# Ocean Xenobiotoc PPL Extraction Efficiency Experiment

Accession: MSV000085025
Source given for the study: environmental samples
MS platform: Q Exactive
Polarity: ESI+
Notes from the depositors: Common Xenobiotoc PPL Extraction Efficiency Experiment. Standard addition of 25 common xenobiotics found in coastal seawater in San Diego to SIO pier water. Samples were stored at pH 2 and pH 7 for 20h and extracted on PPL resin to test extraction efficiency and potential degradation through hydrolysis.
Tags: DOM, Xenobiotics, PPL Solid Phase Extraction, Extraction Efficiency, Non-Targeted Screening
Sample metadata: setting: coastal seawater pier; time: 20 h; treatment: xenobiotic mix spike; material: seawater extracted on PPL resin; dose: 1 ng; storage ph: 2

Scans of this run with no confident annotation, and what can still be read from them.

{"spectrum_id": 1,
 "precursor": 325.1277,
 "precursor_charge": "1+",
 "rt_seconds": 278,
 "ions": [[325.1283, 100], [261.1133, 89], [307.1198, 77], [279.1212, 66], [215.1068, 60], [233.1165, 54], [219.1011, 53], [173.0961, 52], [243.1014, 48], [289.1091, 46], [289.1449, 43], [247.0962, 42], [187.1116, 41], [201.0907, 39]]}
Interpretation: Neutral losses: CH2O2 + H2O to 261.1133. C16H21O7+; most likely C16H20O7 as [M+H]+. No structure assigned.

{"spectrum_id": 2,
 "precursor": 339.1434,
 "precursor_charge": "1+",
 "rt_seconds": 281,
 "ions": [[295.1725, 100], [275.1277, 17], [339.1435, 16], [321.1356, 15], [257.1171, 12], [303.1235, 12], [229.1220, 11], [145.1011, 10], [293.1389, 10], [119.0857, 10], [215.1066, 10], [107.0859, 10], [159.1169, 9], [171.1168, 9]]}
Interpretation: Neutral losses: 2 H2O to 303.1235, CH2O2 + H2O to 275.1277. C17H23O7+; most likely C17H22O7 as [M+H]+. No structure assigned.

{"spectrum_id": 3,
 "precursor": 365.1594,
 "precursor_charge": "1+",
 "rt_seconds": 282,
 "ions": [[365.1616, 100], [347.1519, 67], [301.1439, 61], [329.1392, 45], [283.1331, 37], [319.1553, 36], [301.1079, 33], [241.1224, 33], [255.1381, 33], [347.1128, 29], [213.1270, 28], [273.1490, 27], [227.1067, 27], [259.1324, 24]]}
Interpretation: Neutral losses: 2 H2O to 329.1392, CH2O2 to 319.1553, CH2O2 + H2O to 301.1439. C19H25O7+; most likely C19H24O7 as [M+H]+. No structure assigned.

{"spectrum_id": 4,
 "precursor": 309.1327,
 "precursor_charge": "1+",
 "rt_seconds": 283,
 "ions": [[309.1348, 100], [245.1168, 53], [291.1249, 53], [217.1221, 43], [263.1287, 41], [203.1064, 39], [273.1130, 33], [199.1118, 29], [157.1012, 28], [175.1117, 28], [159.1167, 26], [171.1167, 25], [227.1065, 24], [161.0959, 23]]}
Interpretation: Neutral losses: 2 H2O to 273.1130, CH2O2 to 263.1287, CH2O2 + H2O to 245.1168. Ion formula C16H21O6+; adduct and structure open.

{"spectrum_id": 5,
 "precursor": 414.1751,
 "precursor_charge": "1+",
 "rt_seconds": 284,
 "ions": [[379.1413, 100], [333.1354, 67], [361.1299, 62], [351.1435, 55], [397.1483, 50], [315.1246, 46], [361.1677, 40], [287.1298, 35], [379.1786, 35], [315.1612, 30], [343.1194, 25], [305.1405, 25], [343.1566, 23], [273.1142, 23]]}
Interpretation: C19H28NO9+; most likely C19H24O9 as [M+NH4]+. No structure assigned.

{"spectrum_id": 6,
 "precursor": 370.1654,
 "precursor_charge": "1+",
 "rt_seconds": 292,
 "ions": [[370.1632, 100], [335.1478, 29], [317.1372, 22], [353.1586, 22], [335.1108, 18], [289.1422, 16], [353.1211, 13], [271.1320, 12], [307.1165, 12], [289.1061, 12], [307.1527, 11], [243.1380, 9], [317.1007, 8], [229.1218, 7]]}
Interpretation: Formula: undetermined. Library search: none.

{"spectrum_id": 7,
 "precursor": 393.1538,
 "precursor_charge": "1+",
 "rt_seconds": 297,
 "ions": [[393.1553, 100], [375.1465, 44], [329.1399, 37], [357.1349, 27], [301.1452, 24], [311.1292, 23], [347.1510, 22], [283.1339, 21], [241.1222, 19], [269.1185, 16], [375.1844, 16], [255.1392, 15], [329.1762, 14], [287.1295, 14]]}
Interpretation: Neutral losses: 2 H2O to 357.1349, CH2O2 + H2O to 329.1399. Ion formula C20H25O8+; adduct and structure open.

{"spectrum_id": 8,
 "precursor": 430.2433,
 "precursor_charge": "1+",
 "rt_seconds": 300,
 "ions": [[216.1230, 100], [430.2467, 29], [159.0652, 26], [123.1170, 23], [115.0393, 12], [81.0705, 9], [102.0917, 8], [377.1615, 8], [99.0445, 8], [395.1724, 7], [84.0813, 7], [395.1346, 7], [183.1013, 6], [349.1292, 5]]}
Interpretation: [M+H]+ of C21H35NO8, probably COC(=O)CCC(=O)OCCN1C(C)(C)CC(OC(=O)CCC(=O)OC)CC1(C)C.
Possible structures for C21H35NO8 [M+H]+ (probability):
  COC(=O)CCC(=O)OCCN1C(C)(C)CC(OC(=O)CCC(=O)OC)CC1(C)C, p=0.73
  none of these, p=0.27

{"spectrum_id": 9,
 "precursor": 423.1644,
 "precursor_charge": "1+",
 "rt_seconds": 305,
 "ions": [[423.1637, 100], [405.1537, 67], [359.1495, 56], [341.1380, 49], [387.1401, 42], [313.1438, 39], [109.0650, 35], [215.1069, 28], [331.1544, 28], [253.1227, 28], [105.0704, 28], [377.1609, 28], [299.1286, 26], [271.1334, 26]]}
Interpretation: Neutral losses: CH2O2 to 377.1609, CH2O2 + H2O to 359.1495. C21H27O9+; most likely C21H26O9 as [M+H]+. No structure assigned.

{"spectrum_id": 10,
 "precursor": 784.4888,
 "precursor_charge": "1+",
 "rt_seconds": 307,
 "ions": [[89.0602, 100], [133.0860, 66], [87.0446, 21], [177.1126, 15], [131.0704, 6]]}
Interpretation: [M+NH4]+ of C34H70O18, probably HO-PEG17-OH, OCCOCCOCCOCCOCCOCCOCCOCCOCCOCCOCCOCCOCCOCCOCCOCCOCCO. Likely class: Organooxygen compounds.
Possible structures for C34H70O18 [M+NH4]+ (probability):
  HO-PEG17-OH, OCCOCCOCCOCCOCCOCCOCCOCCOCCOCCOCCOCCOCCOCCOCCOCCOCCO, p=0.87
  none of these, p=0.13

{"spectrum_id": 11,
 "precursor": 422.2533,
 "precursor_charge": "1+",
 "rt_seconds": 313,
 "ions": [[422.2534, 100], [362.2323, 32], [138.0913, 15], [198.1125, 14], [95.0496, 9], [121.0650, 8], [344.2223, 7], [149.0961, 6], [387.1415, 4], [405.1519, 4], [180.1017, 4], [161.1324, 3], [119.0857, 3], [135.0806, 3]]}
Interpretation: Neutral losses: C2H4O2 to 362.2323. Ion formula C23H36NO6+; adduct and structure open.

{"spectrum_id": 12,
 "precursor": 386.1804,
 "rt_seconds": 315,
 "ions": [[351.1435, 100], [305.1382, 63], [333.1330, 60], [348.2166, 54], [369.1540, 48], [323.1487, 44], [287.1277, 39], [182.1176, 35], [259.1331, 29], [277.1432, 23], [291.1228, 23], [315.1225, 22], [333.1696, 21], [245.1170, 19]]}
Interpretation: Neutral losses: NH3 to 369.1540, H2O + NH3 to 351.1435. Ion formula C18H28NO8+; adduct and structure open.

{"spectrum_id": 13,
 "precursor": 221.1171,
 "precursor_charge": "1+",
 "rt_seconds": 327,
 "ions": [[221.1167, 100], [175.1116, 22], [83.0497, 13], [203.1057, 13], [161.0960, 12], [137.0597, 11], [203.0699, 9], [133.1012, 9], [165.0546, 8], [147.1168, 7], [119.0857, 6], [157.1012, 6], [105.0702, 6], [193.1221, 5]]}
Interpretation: Neutral losses: CH2O2 to 175.1116, C4H8 to 165.0546, C2H4O2 to 161.0960, C2H2O3 to 147.1168. C13H17O3+; most likely C13H16O3 as [M+H]+. No structure assigned.

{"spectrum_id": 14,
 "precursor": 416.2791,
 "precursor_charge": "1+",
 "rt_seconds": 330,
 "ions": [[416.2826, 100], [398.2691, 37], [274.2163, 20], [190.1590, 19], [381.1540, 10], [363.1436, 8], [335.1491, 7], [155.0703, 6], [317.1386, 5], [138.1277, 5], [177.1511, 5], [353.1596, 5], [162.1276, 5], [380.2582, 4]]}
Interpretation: Neutral losses: H2O to 398.2691, 2 H2O to 380.2582. C25H38NO4+; most likely C25H37NO4 as [M+H]+. No structure assigned.
Possible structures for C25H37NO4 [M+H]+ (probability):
  Phomacin C, CC1=CC2C=C(C)C(C)C3C(CC(C)C)NC(=O)C23C(=O)C=CC(O)CC(CO)C1, p=0.09
  Cytochrysin B, CC1=CC2C=C(C)C(C)C3C(CC(C)C)NC(=O)C23OC(=O)C=CC(O)CC(C)C1, p=0.04
  none of these, p=0.87

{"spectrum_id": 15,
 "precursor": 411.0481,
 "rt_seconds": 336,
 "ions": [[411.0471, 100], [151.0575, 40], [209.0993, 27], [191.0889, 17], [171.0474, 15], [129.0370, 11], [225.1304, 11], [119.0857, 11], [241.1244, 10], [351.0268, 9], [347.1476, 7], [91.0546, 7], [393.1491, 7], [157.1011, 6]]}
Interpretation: Fragments with one fitting formula: 157.1011 C12H13+, 119.0857 C9H11+, 91.0546 C7H7+. Formula: undetermined. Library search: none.

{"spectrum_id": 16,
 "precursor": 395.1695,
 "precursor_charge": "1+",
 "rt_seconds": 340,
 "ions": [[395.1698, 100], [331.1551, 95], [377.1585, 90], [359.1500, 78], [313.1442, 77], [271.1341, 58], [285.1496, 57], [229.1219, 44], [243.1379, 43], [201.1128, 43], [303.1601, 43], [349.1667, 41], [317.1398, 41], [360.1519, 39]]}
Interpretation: Neutral losses: 2 H2O to 359.1500, CH2O2 + H2O to 331.1551. C20H27O8+; most likely C20H26O8 as [M+H]+. No structure assigned.

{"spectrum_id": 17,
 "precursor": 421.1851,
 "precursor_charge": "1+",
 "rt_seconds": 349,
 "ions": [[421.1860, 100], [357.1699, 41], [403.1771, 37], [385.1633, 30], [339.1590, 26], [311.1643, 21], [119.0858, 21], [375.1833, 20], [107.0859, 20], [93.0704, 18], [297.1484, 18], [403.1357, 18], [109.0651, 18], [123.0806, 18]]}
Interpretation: Neutral losses: CH2O2 + H2O to 357.1699. C22H29O8+; most likely C22H28O8 as [M+H]+. No structure assigned.

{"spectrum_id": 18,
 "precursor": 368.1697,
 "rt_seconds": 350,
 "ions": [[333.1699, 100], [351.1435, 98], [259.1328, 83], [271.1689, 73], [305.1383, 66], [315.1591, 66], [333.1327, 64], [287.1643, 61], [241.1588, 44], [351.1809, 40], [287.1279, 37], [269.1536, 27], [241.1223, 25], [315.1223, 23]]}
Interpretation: Neutral losses: NH3 to 351.1435, H2O + NH3 to 333.1327. C18H26NO7+; most likely C18H22O7 as [M+NH4]+. No structure assigned.

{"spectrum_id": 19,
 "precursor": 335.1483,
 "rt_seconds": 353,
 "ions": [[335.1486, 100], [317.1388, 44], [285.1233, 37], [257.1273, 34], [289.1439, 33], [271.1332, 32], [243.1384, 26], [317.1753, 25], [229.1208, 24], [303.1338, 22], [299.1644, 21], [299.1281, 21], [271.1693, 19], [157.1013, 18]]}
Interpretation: Neutral losses: H2O to 317.1388, 2 H2O to 299.1281, CH2O2 to 289.1439, CH2O2 + H2O to 271.1332. C18H23O6+; most likely C18H22O6 as [M+H]+. No structure assigned.

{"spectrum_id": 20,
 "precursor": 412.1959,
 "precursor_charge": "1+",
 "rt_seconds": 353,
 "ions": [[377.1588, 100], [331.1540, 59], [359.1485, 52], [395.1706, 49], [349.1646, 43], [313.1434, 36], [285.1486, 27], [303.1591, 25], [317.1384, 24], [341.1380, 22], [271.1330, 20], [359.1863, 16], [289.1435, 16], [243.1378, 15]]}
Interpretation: Neutral losses: NH3 to 395.1706, H2O + NH3 to 377.1588. C20H30NO8+; most likely C20H26O8 as [M+NH4]+. No structure assigned.

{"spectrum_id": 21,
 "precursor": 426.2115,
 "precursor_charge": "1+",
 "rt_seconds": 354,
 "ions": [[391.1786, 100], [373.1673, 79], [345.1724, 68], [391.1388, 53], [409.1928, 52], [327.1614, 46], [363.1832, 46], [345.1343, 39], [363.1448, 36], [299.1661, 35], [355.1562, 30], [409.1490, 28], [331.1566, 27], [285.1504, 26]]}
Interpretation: Ion formula probably C21H32NO8+. Another ion of the same compound would help confirm this.

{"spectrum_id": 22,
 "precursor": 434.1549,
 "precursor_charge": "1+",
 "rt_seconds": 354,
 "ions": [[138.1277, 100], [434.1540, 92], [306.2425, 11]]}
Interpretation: Fragments with one fitting formula: 138.1277 C9H16N+. Candidate ion formulas, none certain: C20H24N3O8+ (score 0.09, explains 62%). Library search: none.

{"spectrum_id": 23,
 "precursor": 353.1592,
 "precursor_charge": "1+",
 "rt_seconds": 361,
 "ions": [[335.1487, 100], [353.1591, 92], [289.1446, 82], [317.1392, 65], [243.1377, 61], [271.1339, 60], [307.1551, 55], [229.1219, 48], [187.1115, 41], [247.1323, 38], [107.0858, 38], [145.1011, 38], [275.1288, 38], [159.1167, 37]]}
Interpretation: Neutral losses: H2O to 335.1487, 2 H2O to 317.1392, CH2O2 to 307.1551, CH2O2 + H2O to 289.1446. C18H25O7+; most likely C18H24O7 as [M+H]+. No structure assigned.

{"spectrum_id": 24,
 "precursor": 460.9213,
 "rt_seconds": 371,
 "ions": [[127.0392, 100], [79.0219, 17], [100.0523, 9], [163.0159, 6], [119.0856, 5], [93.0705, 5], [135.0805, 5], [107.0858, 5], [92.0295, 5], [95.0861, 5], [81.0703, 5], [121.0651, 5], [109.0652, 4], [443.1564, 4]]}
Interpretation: Fragments with one fitting formula: 127.0392 C6H7O3+, 119.0856 C9H11+, 93.0705 C7H9+. Formula: undetermined. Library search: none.

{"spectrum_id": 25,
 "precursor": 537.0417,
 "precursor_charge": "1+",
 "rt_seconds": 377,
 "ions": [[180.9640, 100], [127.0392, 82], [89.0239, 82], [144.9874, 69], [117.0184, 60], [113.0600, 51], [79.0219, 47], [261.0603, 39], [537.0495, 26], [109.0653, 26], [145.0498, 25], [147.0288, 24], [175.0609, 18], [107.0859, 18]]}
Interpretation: Fragments with one fitting formula: 127.0392 C6H7O3+, 117.0184 C4H5O4+, 89.0239 C3H5O3+. Formula: undetermined. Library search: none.

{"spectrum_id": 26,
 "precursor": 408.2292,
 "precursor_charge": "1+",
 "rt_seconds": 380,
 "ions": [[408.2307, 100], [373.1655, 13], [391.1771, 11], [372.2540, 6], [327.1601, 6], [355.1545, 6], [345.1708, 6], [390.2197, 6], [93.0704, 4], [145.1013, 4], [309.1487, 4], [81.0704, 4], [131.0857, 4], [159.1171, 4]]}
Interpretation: Neutral losses: H2O to 390.2197, HCl to 372.2540. Fragments with one fitting formula: 145.1013 C11H13+, 93.0704 C7H9+, 81.0704 C6H9+. Formula: undetermined. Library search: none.

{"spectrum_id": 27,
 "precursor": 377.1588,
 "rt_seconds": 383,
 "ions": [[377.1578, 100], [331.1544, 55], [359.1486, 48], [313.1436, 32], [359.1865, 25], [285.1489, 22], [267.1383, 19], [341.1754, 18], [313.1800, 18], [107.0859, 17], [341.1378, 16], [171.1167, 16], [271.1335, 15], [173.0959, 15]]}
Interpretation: Neutral losses: H2O to 359.1486, 2 H2O to 341.1378, CH2O2 to 331.1544, CH2O2 + H2O to 313.1436. Fragments with one fitting formula: 171.1167 C13H15+, 107.0859 C8H11+. Formula: undetermined. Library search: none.

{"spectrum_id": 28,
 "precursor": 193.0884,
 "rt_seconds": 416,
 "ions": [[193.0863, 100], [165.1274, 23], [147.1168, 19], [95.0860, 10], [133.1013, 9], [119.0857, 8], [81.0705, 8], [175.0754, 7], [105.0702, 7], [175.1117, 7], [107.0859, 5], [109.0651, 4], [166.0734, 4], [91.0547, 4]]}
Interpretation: Fragments with one fitting formula: 91.0547 C7H7+, 81.0705 C6H9+. Formula: undetermined. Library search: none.

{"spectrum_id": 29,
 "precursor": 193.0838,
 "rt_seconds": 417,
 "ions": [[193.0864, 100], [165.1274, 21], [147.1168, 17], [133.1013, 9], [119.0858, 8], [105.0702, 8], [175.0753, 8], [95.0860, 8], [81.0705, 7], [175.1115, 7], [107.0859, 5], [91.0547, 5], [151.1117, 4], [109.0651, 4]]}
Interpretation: Fragments with one fitting formula: 107.0859 C8H11+, 95.0860 C7H11+, 81.0705 C6H9+. Formula: undetermined. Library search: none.
